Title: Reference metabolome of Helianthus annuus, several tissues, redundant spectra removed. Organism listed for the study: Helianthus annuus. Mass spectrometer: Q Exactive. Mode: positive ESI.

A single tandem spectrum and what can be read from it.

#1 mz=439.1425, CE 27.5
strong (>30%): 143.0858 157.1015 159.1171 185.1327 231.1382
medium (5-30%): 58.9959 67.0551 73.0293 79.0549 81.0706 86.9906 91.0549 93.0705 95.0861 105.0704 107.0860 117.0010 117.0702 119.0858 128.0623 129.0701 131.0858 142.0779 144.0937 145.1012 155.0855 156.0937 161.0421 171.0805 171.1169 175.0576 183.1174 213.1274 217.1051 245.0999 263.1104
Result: Neutral losses: C6H8O6 to 263.1104. Assigned ions: 185.1327 C14H17+, 159.1171 C12H15+. Best ion formula, uncertain: C21H27O8S+. Class: Prenol lipids. Confidence 0.71.
